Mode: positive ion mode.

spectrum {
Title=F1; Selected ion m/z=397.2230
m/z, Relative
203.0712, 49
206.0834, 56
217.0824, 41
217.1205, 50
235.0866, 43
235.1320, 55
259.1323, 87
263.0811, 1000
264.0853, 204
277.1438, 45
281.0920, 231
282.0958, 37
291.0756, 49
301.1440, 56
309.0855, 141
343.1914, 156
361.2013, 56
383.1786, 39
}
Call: The ion is C21H33O7+. A better scan would help confirm this. Some main peaks are unassigned, so the spectrum may be mixed. Eluted at 277 s.

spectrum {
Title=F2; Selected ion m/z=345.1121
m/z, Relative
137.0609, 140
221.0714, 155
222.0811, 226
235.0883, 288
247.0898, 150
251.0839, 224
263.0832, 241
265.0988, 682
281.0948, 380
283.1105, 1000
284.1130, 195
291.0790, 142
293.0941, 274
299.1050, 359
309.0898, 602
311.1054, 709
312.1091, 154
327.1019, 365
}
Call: Losses from the precursor: H2O to 327.1019, 2 H2O to 309.0898, 3 H2O to 291.0790, CH2O2 + H2O to 281.0948. Low-mass fragments fit 137.0609 C8H9O2+. Ranked ion formulas (unconfirmed): C14H21N2O6S+ 0.40. Eluted at 251 s.

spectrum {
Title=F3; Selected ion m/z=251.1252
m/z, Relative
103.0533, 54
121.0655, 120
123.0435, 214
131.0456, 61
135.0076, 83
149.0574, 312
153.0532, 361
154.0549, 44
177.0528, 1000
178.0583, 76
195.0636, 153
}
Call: Losses from the precursor: C4H8 to 195.0636. Ranked ion formulas (unconfirmed): C12H20NaO4+ 0.09. Eluted at 345 s.

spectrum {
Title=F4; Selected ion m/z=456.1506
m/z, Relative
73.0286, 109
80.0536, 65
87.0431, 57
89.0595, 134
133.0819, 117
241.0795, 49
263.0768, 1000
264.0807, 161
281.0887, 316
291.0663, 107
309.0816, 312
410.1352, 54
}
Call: Low-mass fragments fit 89.0595 C4H9O2+, 87.0431 C4H7O2+, 73.0286 C3H5O2+. Eluted at 352 s.

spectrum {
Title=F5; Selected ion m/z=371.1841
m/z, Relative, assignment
103.0544, 45, C8H7+
105.0691, 157, C8H9+
118.0410, 260, C8H6O+•
122.0696, 50, 
124.0493, 73, 
133.0643, 365, C9H9O+
134.0711, 83, 
135.0811, 152, C9H11O+
146.0719, 52, 
150.0680, 244, C9H10O2+•
151.0753, 130, C9H11O2+
161.0588, 114, C10H9O2+
163.0741, 88, 
165.0906, 562, C10H13O2+
178.0980, 244, C11H14O2+•
193.0849, 1000, C11H13O3+ (loss of C11H14O2)
194.0882, 168, 
201.1280, 45, C14H17O+ (loss of C8H10O4)
}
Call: Tentatively C=CCc1cc(OC)c(OC(C)C(O)c2ccc(OC)c(OC)c2)c(OC)c1 (C22H28O6, [M+H-H2O]+). Eluted at 398 s.
Possible structures for C22H28O6 [M+H-H2O]+ (probability): C=CCc1cc(OC)c(OC(C)C(O)c2ccc(OC)c(OC)c2)c(OC)c1 0.56; C=CCc1cc(OC)c(OC(C)C(OC)c2ccc(O)c(OC)c2)c(OC)c1 0.11; something else 0.33

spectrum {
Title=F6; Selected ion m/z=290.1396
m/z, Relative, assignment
103.0550, 106, C8H7+ (loss of C8H13NO4)
130.0634, 91, 
143.0831, 133, 
144.0822, 92, 
146.0596, 227, C9H8NO+ (loss of C7H12O3)
184.1124, 345, C13H14N+ (loss of C3H6O4)
194.0943, 78, 
197.0878, 208, 
198.0901, 377, C13H12NO+ (loss of C3H8O3)
212.1071, 1000, C14H14NO+ (loss of C2H6O3)
213.1109, 116, 
216.1385, 101, C14H18NO+ (loss of C2H2O3)
230.1185, 182, C14H16NO2+ (loss of C2H4O2)
243.0896, 824, C14H13NO3+•
244.0933, 117, 
258.1109, 419, C15H16NO3+ (loss of CH4O)
262.1416, 138, 
290.1378, 85, precursor
}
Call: Ion C16H20NO4+, likely [M+H]+ of C16H19NO4; structure open. Eluted at 264 s.

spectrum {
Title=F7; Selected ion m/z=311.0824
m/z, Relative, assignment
92.0504, 102, C6H6N+
108.0450, 405, C6H6NO+
109.0485, 22, 
110.0609, 24, 
127.0509, 34, 
141.0543, 41, C7H9O3+ (loss of C5H6N4OS)
154.0615, 130, C6H8N3O2+ (loss of C6H7NO2S)
155.0690, 79, 
156.0118, 411, C6H6NO2S+ (loss of C6H9N3O2)
156.0772, 1000, C6H10N3O2+ (loss of C6H5NO2S)
157.0147, 24, 
157.0493, 35, 
157.0798, 68, 
173.0585, 88, 
218.0236, 80, C6H8N3O4S+ (loss of C6H7N)
230.0806, 48, 
245.1043, 135, C12H13N4O2+ (loss of H2O2S)
311.0824, 177, precursor
}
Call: [M+H]+ of C12H14N4O4S, probably Sulfadimethoxine, COc1cc(NS(=O)(=O)c2ccc(N)cc2)nc(OC)n1. Eluted at 260 s.
Possible structures for C12H14N4O4S [M+H]+ (probability): Sulfadimethoxine, COc1cc(NS(=O)(=O)c2ccc(N)cc2)nc(OC)n1 0.79; sulphamoprine, COc1cc(OC)nc(NS(=O)(=O)c2ccc(N)cc2)n1 0.09; Sulfadoxine, COc1ncnc(NS(=O)(=O)c2ccc(N)cc2)c1OC 0.05; something else 0.07

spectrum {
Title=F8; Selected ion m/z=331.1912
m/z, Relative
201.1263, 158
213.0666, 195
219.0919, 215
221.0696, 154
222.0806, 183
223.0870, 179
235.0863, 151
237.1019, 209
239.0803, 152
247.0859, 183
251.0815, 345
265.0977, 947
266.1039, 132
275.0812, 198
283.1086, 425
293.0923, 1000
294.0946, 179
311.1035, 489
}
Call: Reads as metal adduct ion. Eluted at 267 s.

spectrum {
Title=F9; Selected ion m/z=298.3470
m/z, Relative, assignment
158.1917, 104, 
159.1929, 14, 
186.2210, 175, C12H28N+ (loss of C8H16)
187.2270, 27, 
298.3463, 1000, precursor
}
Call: Tentative composition C20H44N+. The call may need more than this one scan. Eluted at 442 s.

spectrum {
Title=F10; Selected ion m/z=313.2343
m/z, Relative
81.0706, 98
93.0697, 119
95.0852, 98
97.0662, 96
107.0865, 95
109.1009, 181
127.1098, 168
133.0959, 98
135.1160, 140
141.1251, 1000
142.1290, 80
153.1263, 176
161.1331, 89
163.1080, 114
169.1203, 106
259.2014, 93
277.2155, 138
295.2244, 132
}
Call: Losses from the precursor: H2O to 295.2244. Low-mass fragments fit 109.1009 C8H13+, 107.0865 C8H11+, 95.0852 C7H11+, 93.0697 C7H9+, 81.0706 C6H9+. Eluted at 337 s.

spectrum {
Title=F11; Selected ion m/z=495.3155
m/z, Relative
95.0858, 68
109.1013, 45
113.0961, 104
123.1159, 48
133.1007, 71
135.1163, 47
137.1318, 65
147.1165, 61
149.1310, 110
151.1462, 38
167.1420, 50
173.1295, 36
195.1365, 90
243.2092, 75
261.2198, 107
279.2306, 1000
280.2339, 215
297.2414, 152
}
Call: Low-mass fragments fit 147.1165 C11H15+, 133.1007 C10H13+, 95.0858 C7H11+. Eluted at 291 s.

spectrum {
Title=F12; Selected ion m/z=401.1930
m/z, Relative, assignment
260.0648, 349, C12H13NaO5+•
261.0730, 50, C12H14NaO5+ (loss of C9H16O)
315.1170, 32, 
317.1284, 28, 
329.1335, 32, 
332.1233, 1000, C16H21NaO6+•
333.1236, 124, 
381.1678, 44, 
401.1972, 42, precursor
}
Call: Ion C21H30NaO6+, likely [M+Na]+ of C21H30O6; structure open. Eluted at 392 s.

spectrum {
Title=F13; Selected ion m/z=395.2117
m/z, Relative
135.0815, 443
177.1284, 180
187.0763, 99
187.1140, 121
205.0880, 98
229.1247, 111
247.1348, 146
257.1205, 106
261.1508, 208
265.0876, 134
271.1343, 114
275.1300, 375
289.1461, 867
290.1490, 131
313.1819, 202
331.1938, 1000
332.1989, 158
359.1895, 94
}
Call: Low-mass fragments fit 135.0815 C9H11O+. Eluted at 251 s.

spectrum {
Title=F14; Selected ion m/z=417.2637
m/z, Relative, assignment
175.0726, 54, 
203.0699, 535, C12H11O3+
204.0757, 91, 
205.0850, 88, C12H13O3+
215.0698, 64, C13H11O3+
217.0847, 250, C13H13O3+
221.0791, 398, 
222.0822, 57, 
223.0950, 110, C12H15O4+ (loss of C13H22O)
235.0971, 233, C13H15O4+ (loss of C12H22O)
257.1168, 323, C16H17O3+ (loss of C9H20O2)
258.1186, 69, 
273.1457, 71, 
275.1278, 591, C16H19O4+ (loss of C9H18O)
276.1325, 73, 
291.1552, 69, 
293.1381, 1000, C16H21O5+ (loss of C9H16)
294.1426, 141, 
}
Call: Tentatively Colupox a, CC(C)=CCC1(CC=C(C)C)C(=O)C(C(=O)C(C)C)=C2OC(C(C)(C)O)CC2=C1O (C25H36O5, [M+H]+). Eluted at 460 s.
Possible structures for C25H36O5 [M+H]+ (probability): Colupox a, CC(C)=CCC1(CC=C(C)C)C(=O)C(C(=O)C(C)C)=C2OC(C(C)(C)O)CC2=C1O 0.54; CC(C)=CCC1=C2OC(C(C)(C)O)CC2(CC=C(C)C)C(=O)C(C(=O)C(C)C)=C1O 0.07; Colupox b, CC(C)=CCC12CC(C(C)C)OC1=C(CC1OC1(C)C)C(O)=C(C(=O)C(C)C)C2=O 0.03; something else 0.36

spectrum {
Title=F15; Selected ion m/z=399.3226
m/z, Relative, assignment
72.0826, 261, 
113.0597, 129, C6H9O2+
119.0869, 142, 
147.0809, 96, C10H11O+
166.1226, 184, C10H16NO+
183.1497, 199, C10H19N2O+
184.1329, 1000, C10H18NO2+
185.1376, 178, 
201.1593, 714, C10H21N2O2+ (loss of C12H22O2)
215.1801, 101, C16H23+ (loss of C6H20N2O4)
224.1645, 206, C13H22NO2+ (loss of C9H21NO2)
328.2646, 172, C22H34NO+ (loss of H9NO3)
345.2881, 116, 
346.2749, 491, C22H36NO2+ (loss of 2 H2O + NH3)
347.2819, 116, C22H37NO2+•
363.2992, 538, C22H39N2O2+ (loss of 2 H2O)
364.2977, 191, 
381.3127, 195, C22H41N2O3+ (loss of H2O)
}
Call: Ion C22H43N2O4+, likely [M+H]+ of C22H42N2O4; structure open. A better scan would help confirm this. Eluted at 272 s.

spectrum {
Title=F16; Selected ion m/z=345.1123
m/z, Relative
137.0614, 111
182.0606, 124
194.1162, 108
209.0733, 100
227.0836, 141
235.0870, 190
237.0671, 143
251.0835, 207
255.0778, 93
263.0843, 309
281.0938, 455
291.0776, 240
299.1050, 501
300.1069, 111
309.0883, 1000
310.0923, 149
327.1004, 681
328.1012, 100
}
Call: Losses from the precursor: H2O to 327.1004. Ranked ion formulas (unconfirmed): C14H21N2O6S+ 0.24. Eluted at 253 s.

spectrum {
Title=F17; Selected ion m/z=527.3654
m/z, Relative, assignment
150.0898, 148, 
167.1173, 53, C9H15N2O+
175.1460, 221, 
176.1498, 48, 
195.0873, 105, C7H15O6+
330.2776, 176, C22H36NO+ (loss of C6H15NO6)
331.2797, 45, 
347.3105, 69, 
425.3125, 1000, C24H43NO5+•
426.3166, 290, 
427.3227, 89, 
437.3128, 76, 
438.3127, 55, 
455.3229, 254, C25H45NO6+•
456.3274, 58, 
473.3297, 88, 
491.3438, 104, 
509.3534, 87, 
}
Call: Ion C28H51N2O7+, likely [M+H]+ of C28H50N2O7; structure open. Eluted at 326 s.

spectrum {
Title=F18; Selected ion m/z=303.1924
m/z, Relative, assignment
191.0655, 39, 
191.1028, 78, C10H16NaO2+ (loss of C7H12O)
234.1216, 286, 
303.1920, 1000, precursor
}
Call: Ion C17H28NaO3+, likely [M+Na]+ of C17H28O3; structure open. A better scan would help confirm this. Eluted at 370 s.

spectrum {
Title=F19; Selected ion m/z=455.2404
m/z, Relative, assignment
217.0477, 19, 
245.0424, 18, 
246.0486, 15, 
258.0513, 14, 
289.1033, 77, C14H18NaO5+ (loss of C11H18O)
301.0627, 14, 
317.0993, 1000, C15H18NaO6+ (loss of C10H18)
318.1056, 530, C15H19NaO6+•
319.1103, 77, 
320.1186, 22, 
335.1066, 21, 
343.1949, 22, 
386.1733, 23, 
387.1777, 26, 
419.2182, 14, 
425.1856, 26, 
437.2305, 15, 
455.2409, 498, precursor
}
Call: Tentative composition C25H36NaO6+. Eluted at 368 s.

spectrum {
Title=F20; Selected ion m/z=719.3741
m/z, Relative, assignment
102.0687, 63, 
124.0794, 89, 
133.0853, 122, 
146.0948, 83, 
166.0895, 59, 
177.1125, 104, 
300.0935, 118, 
302.1103, 218, 
303.1121, 72, 
323.1600, 128, C19H24NaO3+
351.1542, 370, C20H24NaO4+
352.1596, 181, 
353.1790, 62, C15H29O9+
369.1659, 1000, 
370.1721, 260, 
371.1811, 603, 
372.1841, 131, 
373.1956, 109, 
}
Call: Tentative composition C40H56NaO10+. A better scan would help confirm this. Eluted at 407 s.

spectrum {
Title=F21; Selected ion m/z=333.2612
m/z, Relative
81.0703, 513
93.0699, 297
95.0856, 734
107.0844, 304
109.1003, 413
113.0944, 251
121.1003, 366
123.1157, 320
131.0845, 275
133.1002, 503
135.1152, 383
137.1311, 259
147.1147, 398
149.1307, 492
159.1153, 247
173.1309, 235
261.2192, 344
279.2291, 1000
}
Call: Losses from the precursor: 3 H2O to 279.2291. Low-mass fragments fit 95.0856 C7H11+, 93.0699 C7H9+, 81.0703 C6H9+. Eluted at 321 s.

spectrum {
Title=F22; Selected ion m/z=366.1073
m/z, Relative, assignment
119.0868, 65, 
162.0885, 60, 
175.0774, 78, 
179.0298, 58, 
189.0969, 53, 
192.1004, 75, 
199.1162, 55, 
206.0827, 100, C11H12NO3+ (loss of C8H4N2O2)
217.1256, 62, 
240.1058, 55, 
259.1303, 109, 
263.0800, 1000, C16H11N2O2+ (loss of C3H5NO3)
264.0844, 220, 
272.1176, 51, 
281.0916, 242, C16H13N2O3+ (loss of C3H3NO2)
282.0951, 54, 
311.1618, 58, 
346.1094, 58, 
}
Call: Ion C19H16N3O5+, likely [M+H]+ of C19H15N3O5; structure open. A better scan would help confirm this. Eluted at 292 s.
Possible structures for C19H15N3O5 [M+H]+ (probability): O=C(O)CNC(=O)c1cc2c([nH]c3ccccc32)c(-c2ccc(CO)o2)n1 (in silico) 0.16; something else 0.84

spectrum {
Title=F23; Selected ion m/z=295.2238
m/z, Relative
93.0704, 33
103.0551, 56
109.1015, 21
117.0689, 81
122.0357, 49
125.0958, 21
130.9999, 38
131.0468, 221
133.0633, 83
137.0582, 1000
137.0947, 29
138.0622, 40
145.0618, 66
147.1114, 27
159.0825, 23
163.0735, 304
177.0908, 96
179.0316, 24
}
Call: No annotation. Eluted at 328 s.

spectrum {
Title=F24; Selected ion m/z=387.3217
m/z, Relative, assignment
70.0667, 295, 
97.0768, 68, C5H9N2+
113.0710, 76, C5H9N2O+
115.0865, 1000, C5H11N2O+
116.0708, 575, C5H10NO2+
117.0739, 68, 
133.0957, 129, 
135.1168, 52, C10H15+
141.0658, 69, C6H9N2O2+
158.0800, 53, 
254.2481, 42, C16H32NO+ (loss of C5H11NO3)
318.1082, 72, 
333.2928, 47, 
351.2989, 100, C21H39N2O2+ (loss of 2 H2O)
352.2832, 123, C21H38NO3+ (loss of H2O + NH3)
369.3118, 73, C21H41N2O3+ (loss of H2O)
370.2988, 102, 
387.3221, 49, precursor
}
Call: Tentatively 3-hydroxyhexadecanoyl ornithine, CCCCCCCCCCCCCC(O)CC(=O)NC(CCCN)C(=O)O or a related isomer (C21H42N2O4, [M+H]+). Likely class: Carboxylic acids and derivatives. Eluted at 375 s.
Possible structures for C21H42N2O4 [M+H]+ (probability): 3-hydroxyhexadecanoyl ornithine, CCCCCCCCCCCCCC(O)CC(=O)NC(CCCN)C(=O)O 0.54; something else 0.46

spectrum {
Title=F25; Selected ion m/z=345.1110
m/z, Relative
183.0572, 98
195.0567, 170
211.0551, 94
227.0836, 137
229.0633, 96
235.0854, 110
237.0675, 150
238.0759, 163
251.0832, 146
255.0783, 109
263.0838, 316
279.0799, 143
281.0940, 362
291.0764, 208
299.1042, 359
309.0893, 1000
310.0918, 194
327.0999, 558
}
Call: Losses from the precursor: H2O to 327.0999, 2 H2O to 309.0893, CH2O2 to 299.1042, CH2O2 + H2O to 281.0940. Ranked ion formulas (unconfirmed): C14H21N2O6S+ 0.55. If right, neutral C14H20N2O6S, [M+H]+. Under C14H21N2O6S+: main product ions: 327.0999 C14H19N2O5S+, 309.0893 C14H17N2O4S+, 299.1042 C13H19N2O4S+, 281.0940 C13H17N2O3S+, 279.0799 C13H15N2O3S+, 263.0838 C13H15N2O2S+, 251.0832 C12H15N2O2S+, 238.0759 C8H16NO5S+, 229.0633 C9H13N2O3S+, 227.0836 C10H15N2O2S+, 211.0551 C9H11N2O2S+, 195.0567 C12H7N2O+. Eluted at 256 s.

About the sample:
Source given for the study: food fermentation metagenome
Acquired on: maXis
Preparation in this study: Standard ethanol extraction; C18 reversed-phase UHPLC; Bruker maXis Impact QTOF, positive mode data-dependent MS/MS.
Beverage type: grain/grass
Method: C18 UHPLC, positive mode, maXis Impact
Extract: ethanol
Material: pumpkin beer home brew AS sample
Data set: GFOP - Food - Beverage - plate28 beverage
Keywords: food, beverage, GFOP
